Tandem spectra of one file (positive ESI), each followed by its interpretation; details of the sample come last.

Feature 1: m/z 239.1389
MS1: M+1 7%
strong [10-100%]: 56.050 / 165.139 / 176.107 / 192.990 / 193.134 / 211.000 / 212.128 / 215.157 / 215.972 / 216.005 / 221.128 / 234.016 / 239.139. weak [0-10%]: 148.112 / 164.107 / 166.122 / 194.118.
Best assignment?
Best ion formula, uncertain: C12H19N2O3+. Eluted at 9.0 min. Collision energy 35.

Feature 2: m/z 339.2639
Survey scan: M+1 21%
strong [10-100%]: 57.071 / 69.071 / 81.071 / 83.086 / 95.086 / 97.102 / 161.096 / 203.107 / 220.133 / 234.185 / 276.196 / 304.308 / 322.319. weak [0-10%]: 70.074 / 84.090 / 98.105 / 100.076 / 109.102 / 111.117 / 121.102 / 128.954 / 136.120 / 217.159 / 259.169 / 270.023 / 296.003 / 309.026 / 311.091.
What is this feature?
Fragments with one fitting formula: 121.102 C9H13+, 111.117 C8H15+, 109.102 C8H13+, 100.076 C5H10NO+, 97.102 C7H13+, 95.086 C7H11+, 83.086 C6H11+. No formula scored well. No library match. Eluted at 8.9 min. Collision energy 35.

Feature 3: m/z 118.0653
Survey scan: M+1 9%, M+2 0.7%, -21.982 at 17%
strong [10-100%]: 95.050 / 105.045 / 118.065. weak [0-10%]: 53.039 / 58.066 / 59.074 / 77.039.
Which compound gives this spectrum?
Best ion formula, uncertain: C8H8N+. Eluted at 9.0 min. Collision energy 35.

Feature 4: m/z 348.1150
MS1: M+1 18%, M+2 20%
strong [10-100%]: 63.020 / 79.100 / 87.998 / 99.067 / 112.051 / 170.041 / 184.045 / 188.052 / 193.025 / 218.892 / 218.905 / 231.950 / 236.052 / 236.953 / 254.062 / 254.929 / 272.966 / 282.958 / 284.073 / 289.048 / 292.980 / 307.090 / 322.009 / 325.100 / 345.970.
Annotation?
Fragments with one fitting formula: 112.051 C4H6N3O+, 99.067 C3H7N4+. Ranked ion formulas (unconfirmed): C17H16F2N3O3+ (score 0.21, explains 46%); C11H18N5O8+ (score 0.18, explains 45%). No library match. Eluted at 8.8 min. Collision energy 35.

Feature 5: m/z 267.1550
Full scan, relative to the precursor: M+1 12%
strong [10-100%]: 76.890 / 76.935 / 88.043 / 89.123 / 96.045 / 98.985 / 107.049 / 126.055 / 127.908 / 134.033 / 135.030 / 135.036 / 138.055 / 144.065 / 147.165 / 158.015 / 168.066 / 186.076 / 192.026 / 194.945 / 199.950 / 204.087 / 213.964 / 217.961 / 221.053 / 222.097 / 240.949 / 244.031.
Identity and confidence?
Ion C10H23N2O6+, likely [M+NH4]+ of C10H19NO6; structure open. Class: Organooxygen compounds. Eluted at 8.9 min. Collision energy 35.
Structure candidates for C10H19NO6 [M+NH4]+, most likely first: 0.28 CCOC1OC(CO)C(O)C(O)C1NC(C)=O; 0.72 other
Peaks: 96.045 C5H6NO+; 107.049 C7H7O+; 126.055 C6H8NO2+; 135.030 C4H7O5+; 138.055 C7H8NO2+; 144.065 C6H10NO3+; 168.066 C8H10NO3+ (C2H13NO3 lost); 186.076 C8H12NO4+ (C2H11NO2 lost); 204.087 C8H14NO5+ (C2H9NO lost); 222.097 C8H16NO6+ (C2H7N lost)

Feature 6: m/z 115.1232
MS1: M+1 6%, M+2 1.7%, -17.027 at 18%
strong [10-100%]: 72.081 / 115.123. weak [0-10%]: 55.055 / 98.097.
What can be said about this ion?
Ion C6H15N2+, likely [M+H]+ of C6H14N2; structure open. Eluted at 8.8 min. Collision energy 35.
Structure candidates for C6H14N2 [M+H]+, most likely first: 0.05 2,4,5-trimethylimidazolidine, CC1NC(C)C(C)N1; 0.04 2-methyl-1,3-diazepane, CC1NCCCCN1; 0.04 N'-ethenylbutane-1,4-diamine, C=CNCCCCN; 0.03 2-(aziridin-1-yl)-2-methylpropan-1-amine, CC(C)(CN)N1CC1; 0.84 other
Peaks: 55.055 C4H7+ (C2H8N2 lost); 72.081 C4H10N+ (C2H5N lost); 98.097 C6H12N+ (NH3 lost); 115.123 C6H15N2+ precursor

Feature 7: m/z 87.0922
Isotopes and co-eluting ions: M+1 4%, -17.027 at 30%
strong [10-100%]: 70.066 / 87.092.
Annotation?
Ion C4H11N2+, likely [M+H]+ of C4H10N2; structure open. Eluted at 9.0 min. Collision energy 35.
Structure candidates for C4H10N2 [M+H]+, most likely first: 0.11 2-methylprop-1-ene-1,1-diamine, CC(C)=C(N)N; 0.04 1-imino-2-methylpropan-2-amine, CC(C)(N)C=N; 0.04 but-3-ene-1,1-diamine, C=CCC(N)N; 0.04 2-(methylideneamino)propan-2-amine, C=NC(C)(C)N; 0.03 pyrrolidin-3-amine, NC1CCNC1; 0.74 other
Peaks: 70.066 C4H8N+ (NH3 lost); 87.092 C4H11N2+ precursor

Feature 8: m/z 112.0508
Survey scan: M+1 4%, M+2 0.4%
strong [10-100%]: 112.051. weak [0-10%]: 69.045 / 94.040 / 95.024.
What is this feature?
[M+H]+ of C4H5N3O; probably Cytosine, N=c1ccnc(O)[nH]1 or a near isomer. Class: Diazines. Eluted at 8.8 min. Collision energy 35.
Structure candidates for C4H5N3O [M+H]+, most likely first: 0.45 Cytosine, N=c1ccnc(O)[nH]1; 0.55 other
Peaks: 69.045 C3H5N2+ (HNCO lost); 94.040 C4H4N3+ (H2O lost); 95.024 C4H3N2O+ (NH3 lost); 112.051 C4H6N3O+ precursor

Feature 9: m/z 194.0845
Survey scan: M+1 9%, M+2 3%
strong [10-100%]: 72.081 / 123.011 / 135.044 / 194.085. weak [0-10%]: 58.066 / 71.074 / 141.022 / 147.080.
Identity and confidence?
Best ion formula, uncertain: C7H16NO3S+. Eluted at 8.9 min. Collision energy 35.
Peaks: 58.066 C3H8N+; 72.081 C4H10N+; 123.011 C3H7O3S+ (C4H9N lost); 194.085 C7H16NO3S+ precursor

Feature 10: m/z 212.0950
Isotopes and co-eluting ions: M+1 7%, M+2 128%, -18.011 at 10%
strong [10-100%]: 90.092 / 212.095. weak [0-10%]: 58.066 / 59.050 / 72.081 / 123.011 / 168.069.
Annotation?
Composition C7H18NO4S+; not identified further. Class: Organic sulfonic acids and derivatives. Eluted at 9.0 min. Collision energy 35.
Structure candidates for C7H17NO4S [M+H]+, most likely first: 0.30 C[N+](C)(CCO)CCCS(=O)(=O)[O-]; 0.70 other
Peaks: 58.066 C3H8N+; 59.050 C3H7O+; 72.081 C4H10N+; 90.092 C4H12NO+; 123.011 C3H7O3S+ (C4H11NO lost); 168.069 C5H14NO3S+ (C2H4O lost); 212.095 C7H18NO4S+ precursor

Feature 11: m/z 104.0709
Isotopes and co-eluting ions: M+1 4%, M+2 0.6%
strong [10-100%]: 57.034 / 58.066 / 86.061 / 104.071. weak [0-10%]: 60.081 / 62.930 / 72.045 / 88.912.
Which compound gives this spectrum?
Likely 3-aminoisobutanoic acid, CC(CN)C(=O)O (C4H9NO2, [M+H]+). Eluted at 8.8 min. Collision energy 35.
Structure candidates for C4H9NO2 [M+H]+, most likely first: 0.79 3-aminoisobutanoic acid, CC(CN)C(=O)O; 0.21 other
Peaks: 57.034 C3H5O+ (CH5NO lost); 58.066 C3H8N+ (CH2O2 lost); 60.081 C3H10N+ (CO2 lost); 72.045 C3H6NO+ (CH4O lost); 86.061 C4H8NO+ (H2O lost); 104.071 C4H10NO2+ precursor

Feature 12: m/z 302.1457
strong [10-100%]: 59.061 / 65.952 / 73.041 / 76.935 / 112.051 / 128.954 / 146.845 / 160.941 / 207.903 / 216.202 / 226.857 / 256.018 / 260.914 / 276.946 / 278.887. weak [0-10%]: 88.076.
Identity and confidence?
Fragments with one fitting formula: 112.051 C4H6N3O+, 88.076 C4H10NO+. No formula scored well. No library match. Eluted at 9.0 min. Collision energy 35.

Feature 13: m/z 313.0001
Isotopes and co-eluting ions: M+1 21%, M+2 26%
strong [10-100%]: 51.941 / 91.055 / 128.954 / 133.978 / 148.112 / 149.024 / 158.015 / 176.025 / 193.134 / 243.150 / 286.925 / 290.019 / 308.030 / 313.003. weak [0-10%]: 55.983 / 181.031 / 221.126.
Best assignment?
Fragments with one fitting formula: 91.055 C7H7+. Often a marker: 91.055 (benzyl or tropylium); isomers are possible. No formula scored well. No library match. Eluted at 9.0 min. Collision energy 35.

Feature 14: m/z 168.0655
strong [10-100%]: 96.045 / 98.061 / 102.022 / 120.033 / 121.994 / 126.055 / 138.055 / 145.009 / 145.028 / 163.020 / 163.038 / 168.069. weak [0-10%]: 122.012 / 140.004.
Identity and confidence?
Best ion formula, uncertain: C8H10NO3+. A better scan would help confirm this. The spectrum may be mixed. Eluted at 9.1 min. Collision energy 35.
Peaks: 96.045 C5H6NO+ (C3H4O2 lost); 98.061 C5H8NO+ (C3H2O2 lost); 126.055 C6H8NO2+ (C2H2O lost); 138.055 C7H8NO2+ (CH2O lost)

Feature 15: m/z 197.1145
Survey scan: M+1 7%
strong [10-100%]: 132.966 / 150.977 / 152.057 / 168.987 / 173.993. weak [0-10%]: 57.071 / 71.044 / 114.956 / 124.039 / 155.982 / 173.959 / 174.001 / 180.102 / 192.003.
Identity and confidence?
Mass differences fit C2H7N to 152.057. Fragments with one fitting formula: 124.039 C6H6NO2+. No formula scored well. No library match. Eluted at 8.8 min. Collision energy 35.

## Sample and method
Instrument: Q Exactive
Run type: standard
Material: standard mix of compounds in water
Method: HILIC positive mode DDA
This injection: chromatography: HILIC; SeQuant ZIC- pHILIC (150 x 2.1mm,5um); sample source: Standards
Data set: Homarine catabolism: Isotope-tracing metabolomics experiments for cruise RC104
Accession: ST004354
